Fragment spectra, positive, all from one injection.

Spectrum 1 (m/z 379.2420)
105.033 3
158.029 2
177.072 3
199.002 2
203.073 9
204.080 12 C15H10N+ (*C(C#N)=C(c1ccccc1)c1ccccc1)
232.076 20
233.079 3
250.086 100 C16H12NO2+ (*OC(=O)C(C#N)=C(c1ccccc1)c1ccccc1)
251.089 15
299.153 3
300.153 2
335.174 3
Assignment: [M+NH4]+ of C24H27NO2, probably Octocrylene, CCCCC(CC)COC(=O)C(C#N)=C(c1ccccc1)c1ccccc1. (p = 0.76). It comes off at 7.3 min.
Candidates for C24H27NO2 [M+NH4]+, with the chance of each: Octocrylene, CCCCC(CC)COC(=O)C(C#N)=C(c1ccccc1)c1ccccc1: 76% | octan-2-yl 2-cyano-3,3-diphenylprop-2-enoate, CCCCCCC(C)OC(=O)C(C#N)=C(c1ccccc1)c1ccccc1: 4% | not listed: 20%

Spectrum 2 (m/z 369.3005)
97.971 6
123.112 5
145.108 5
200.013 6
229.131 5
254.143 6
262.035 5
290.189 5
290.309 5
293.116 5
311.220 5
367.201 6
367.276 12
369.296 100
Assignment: Tentative composition C22H41O4+. This scan alone may not settle the call. It comes off at 7.4 min.

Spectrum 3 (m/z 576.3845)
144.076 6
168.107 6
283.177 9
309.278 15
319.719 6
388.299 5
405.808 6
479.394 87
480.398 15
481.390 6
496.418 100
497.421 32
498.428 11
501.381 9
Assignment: Tentative composition C26H58NO10S+. It comes off at 7.5 min.

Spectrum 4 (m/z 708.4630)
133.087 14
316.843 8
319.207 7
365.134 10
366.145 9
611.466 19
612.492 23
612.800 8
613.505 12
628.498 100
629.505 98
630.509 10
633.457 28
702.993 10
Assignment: Tentative composition C34H71KNO11+. Another ion of the same compound would help confirm this. It comes off at 7.6 min.

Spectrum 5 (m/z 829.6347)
101.095 10 C6H13O+
115.111 29 C7H15O+
135.118 10 C10H15+
173.154 100 C10H21O2+
174.157 18
231.195 53 C13H27O3+
232.199 12
233.173 15 C12H25O4+
289.240 10
290.242 13
309.277 12 C20H37O2+
348.277 10
419.242 24
827.587 18
Assignment: Tentative composition C42H89N2O13+. Another ion of the same compound would help confirm this. (p = 0.59). It comes off at 7.6 min.

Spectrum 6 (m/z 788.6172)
133.088 6
210.116 4
221.141 3
262.196 4
265.165 5
313.309 5 C20H41O2+
357.336 3 C22H45O3+
485.247 5
489.440 3 C29H62O3P+
603.526 3 C39H71O4+
691.491 4
771.585 18 C44H84O8P+
772.577 5 C43H83NO8P+
788.609 100 C44H87NO8P+ (precursor)
Assignment: A weak lead: PC 36:1, C44H86NO8P, [M+H]+. This scan alone may not settle the call. (p = 0.69). It comes off at 7.8 min.

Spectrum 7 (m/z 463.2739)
115.117 8
124.086 5
151.100 5
173.049 5
173.155 12
197.060 5
214.152 8
233.177 5
243.177 8 C14H27OS+
338.805 5
383.312 100 C21H44NaO4+
384.318 14
397.268 5
435.357 6
Assignment: C21H44NaO7S+; most likely C21H44O7S as [M+Na]+. No structure assigned. This scan alone may not settle the call. (p = 0.71). It comes off at 7.8 min.
Candidates for C21H44O7S [M+Na]+, with the chance of each: 2-[2-(2-pentadecoxyethoxy)ethoxy]ethyl hydrogen sulfate, CCCCCCCCCCCCCCCOCCOCCOCCOS(=O)(=O)O: 43% | not listed: 57%

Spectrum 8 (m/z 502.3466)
133.085 5 C6H13O3+
135.083 5 C6H15OS+
147.118 5
195.121 20
203.177 5 C15H23+
215.129 5 C11H19O4+
223.083 5
272.300 4
311.286 5
405.358 100 C23H49O5+
406.361 30
407.359 7
459.190 5
499.362 5
Assignment: Tentatively CCCCCCCCCCCCCCCOCCOCCOCCOCCOS(=O)(=O)O or a related isomer (C23H48O8S, [M+NH4]+). (p = 0.51). It comes off at 7.9 min.
Candidates for C23H48O8S [M+NH4]+, with the chance of each: CCCCCCCCCCCCCCCOCCOCCOCCOCCOS(=O)(=O)O: 51% | not listed: 49%

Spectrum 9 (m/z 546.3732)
123.039 3
133.085 8 C6H13O3+
197.108 4
239.150 6
311.279 3
356.287 3
402.794 3
449.383 100 C25H53O6+
450.388 23
451.389 10
458.952 3
466.409 39
467.414 18
529.332 4
Assignment: Tentatively CCCCCCCCCCCCCCCOCCOCCOCCOCCOCCOS(=O)(=O)O or a related isomer (C25H52O9S, [M+NH4]+). (p = 0.52). It comes off at 8.0 min.
Candidates for C25H52O9S [M+NH4]+, with the chance of each: CCCCCCCCCCCCCCCOCCOCCOCCOCCOCCOS(=O)(=O)O: 52% | not listed: 48%

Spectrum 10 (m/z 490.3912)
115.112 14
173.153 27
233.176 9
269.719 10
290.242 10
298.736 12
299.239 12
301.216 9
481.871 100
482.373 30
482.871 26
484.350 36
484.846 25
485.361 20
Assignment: Tentative composition C30H52NO4+. This scan alone may not settle the call. Some main peaks are unassigned, so the spectrum may be mixed. It comes off at 8.1 min.

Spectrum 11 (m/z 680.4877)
251.046 7
327.080 16
328.084 3
383.140 23 C22H24O4P+
384.147 9
439.204 29 C26H32O4P+
440.208 9
495.264 11 C30H40O4P+
496.271 4
607.392 8 C38H56O4P+
608.396 5
663.453 100 C42H64O4P+
664.456 47
665.457 11
Assignment: [M+NH4]+ of C42H63O4P, probably Tris(2,4-di-tert-butylphenyl)phosphate, CC(C)(C)c1ccc(OP(=O)(Oc2ccc(C(C)(C)C)cc2C(C)(C)C)Oc2ccc(C(C)(C)C)cc2C(C)(C)C)c(C(C)(C)C)c1. (p = 0.84). It comes off at 8.7 min.
Candidates for C42H63O4P [M+NH4]+, with the chance of each: Tris(2,4-di-tert-butylphenyl)phosphate, CC(C)(C)c1ccc(OP(=O)(Oc2ccc(C(C)(C)C)cc2C(C)(C)C)Oc2ccc(C(C)(C)C)cc2C(C)(C)C)c(C(C)(C)C)c1: 84% | not listed: 16%

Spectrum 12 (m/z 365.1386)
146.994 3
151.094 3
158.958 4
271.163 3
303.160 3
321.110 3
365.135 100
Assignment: Tentative composition C20H22NaO5+. This scan alone may not settle the call. It comes off at 8.8 min.

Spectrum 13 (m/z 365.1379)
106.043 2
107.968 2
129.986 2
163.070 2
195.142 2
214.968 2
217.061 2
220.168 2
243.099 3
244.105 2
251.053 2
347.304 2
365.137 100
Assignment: Tentative composition C20H22NaO5+. This scan alone may not settle the call. It comes off at 9.4 min.

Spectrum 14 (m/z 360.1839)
105.034 41 C7H5O+
106.036 5
163.076 100 C10H11O2+
164.081 17
165.087 7
190.128 7
358.267 7
Assignment: Likely Di(propylene glycol) dibenzoate, CC(COCC(C)OC(=O)c1ccccc1)OC(=O)c1ccccc1 or a close isomer (C20H22O5, [M+NH4]+). (p = 0.82). It comes off at 9.5 min.
Candidates for C20H22O5 [M+NH4]+, with the chance of each: Di(propylene glycol) dibenzoate, CC(COCC(C)OC(=O)c1ccccc1)OC(=O)c1ccccc1: 34% | 2-(2-benzoyloxypropoxy)propyl benzoate, CC(COC(=O)c1ccccc1)OCC(C)OC(=O)c1ccccc1: 14% | 2-(1-benzoyloxypropan-2-yloxy)propyl benzoate, CC(COC(=O)c1ccccc1)OC(C)COC(=O)c1ccccc1: 6% | 3-(3-benzoyloxypropoxy)propyl benzoate, O=C(OCCCOCCCOC(=O)c1ccccc1)c1ccccc1: 4% | not listed: 42%

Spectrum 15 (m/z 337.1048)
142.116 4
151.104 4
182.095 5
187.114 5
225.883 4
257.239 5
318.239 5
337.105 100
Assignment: Ion formula C18H18NaO5+; adduct and structure open. Another ion of the same compound would help confirm this. It comes off at 9.6 min.

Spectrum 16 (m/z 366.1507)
112.087 67
129.984 86
133.089 67
190.052 69
243.097 100 C13H16NaO3+
283.101 53
319.279 53
Assignment: Tentative composition C16H25NNaO7+. Another ion of the same compound would help confirm this. (p = 0.77). It comes off at 9.6 min.

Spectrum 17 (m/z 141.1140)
98.073 9 C4H8N3+
112.087 40 C5H10N3+
113.091 8
117.978 5
141.114 100 C6H13N4+ (precursor)
Assignment: [M+H]+ of C6H12N4; best candidate, uncertain: Methenamine, C1N2CN3CN1CN(C2)C3. (p = 0.61). It comes off at 9.8 min.
Candidates for C6H12N4 [M+H]+, with the chance of each: Methenamine, C1N2CN3CN1CN(C2)C3: 61% | 1,3,5-triazatricyclo[3.3.1.03,7]nonan-7-amine, NC12CN3CN(CN1C3)C2: 7% | 1,3,5,7-tetrazatricyclo[5.1.1.13,5]decane, C1N2CN1CN1CN(C1)C2: 4% | not listed: 28%

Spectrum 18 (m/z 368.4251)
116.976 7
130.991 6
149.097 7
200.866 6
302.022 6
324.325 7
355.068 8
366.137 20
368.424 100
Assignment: Tentative composition C25H54N+. It comes off at 9.8 min.

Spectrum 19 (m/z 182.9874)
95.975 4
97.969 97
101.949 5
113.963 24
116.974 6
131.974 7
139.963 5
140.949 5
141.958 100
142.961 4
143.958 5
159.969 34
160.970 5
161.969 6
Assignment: Reads as inorganic or metal-containing ion. (p = 0.80). It comes off at 10.0 min.

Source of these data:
Sample origin: Homo sapiens
Acquired on: maXis
Preparation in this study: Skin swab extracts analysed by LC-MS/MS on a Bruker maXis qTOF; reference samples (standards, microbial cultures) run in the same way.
Sample: material: skin swab
Data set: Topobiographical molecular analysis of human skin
